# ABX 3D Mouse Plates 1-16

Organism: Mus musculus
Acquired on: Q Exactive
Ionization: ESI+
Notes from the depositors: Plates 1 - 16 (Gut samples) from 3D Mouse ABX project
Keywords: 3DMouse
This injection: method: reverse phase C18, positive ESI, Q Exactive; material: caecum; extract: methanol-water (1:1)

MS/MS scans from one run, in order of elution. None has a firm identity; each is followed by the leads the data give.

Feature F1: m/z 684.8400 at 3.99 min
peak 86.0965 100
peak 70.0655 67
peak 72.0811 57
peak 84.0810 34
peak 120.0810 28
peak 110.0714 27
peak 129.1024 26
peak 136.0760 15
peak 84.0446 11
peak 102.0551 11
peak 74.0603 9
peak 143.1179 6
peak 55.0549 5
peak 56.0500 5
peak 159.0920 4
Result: Small ions: 143.1179 C7H15N2O+, 136.0760 C8H10NO+, 120.0810 C8H10N+, 110.0714 C5H8N3+, 102.0551 C4H8NO2+, 86.0965 C5H12N+, 84.0810 C5H10N+, 84.0446 C4H6NO+, 74.0603 C3H8NO+, 72.0811 C4H10N+, 70.0655 C4H8N+, 55.0549 C4H7+. Formula: undetermined. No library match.

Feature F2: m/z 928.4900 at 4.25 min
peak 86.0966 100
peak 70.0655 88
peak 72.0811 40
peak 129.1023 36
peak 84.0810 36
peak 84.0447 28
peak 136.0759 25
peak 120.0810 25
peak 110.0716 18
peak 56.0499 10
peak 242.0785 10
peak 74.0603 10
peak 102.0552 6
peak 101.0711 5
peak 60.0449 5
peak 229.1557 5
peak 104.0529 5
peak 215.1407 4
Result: Small ions: 136.0759 C8H10NO+, 120.0810 C8H10N+, 110.0716 C5H8N3+, 102.0552 C4H8NO2+, 101.0711 C4H9N2O+, 86.0966 C5H12N+, 84.0810 C5H10N+, 84.0447 C4H6NO+, 74.0603 C3H8NO+, 72.0811 C4H10N+, 70.0655 C4H8N+, 60.0449 C2H6NO+, 56.0499 C3H6N+. Formula: undetermined. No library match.

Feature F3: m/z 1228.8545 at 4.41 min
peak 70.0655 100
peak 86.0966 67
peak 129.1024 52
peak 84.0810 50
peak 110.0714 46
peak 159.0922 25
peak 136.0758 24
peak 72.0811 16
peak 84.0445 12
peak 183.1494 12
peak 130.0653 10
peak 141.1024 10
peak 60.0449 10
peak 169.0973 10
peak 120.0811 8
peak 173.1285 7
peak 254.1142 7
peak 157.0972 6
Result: Small ions: 173.1285 C8H17N2O2+, 169.0973 C8H13N2O2+, 159.0922 C10H11N2+, 157.0972 C7H13N2O2+, 141.1024 C7H13N2O+, 136.0758 C8H10NO+, 130.0653 C9H8N+, 120.0811 C8H10N+, 110.0714 C5H8N3+, 86.0966 C5H12N+, 84.0810 C5H10N+, 84.0445 C4H6NO+, 72.0811 C4H10N+, 70.0655 C4H8N+, 60.0449 C2H6NO+. Formula: undetermined. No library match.
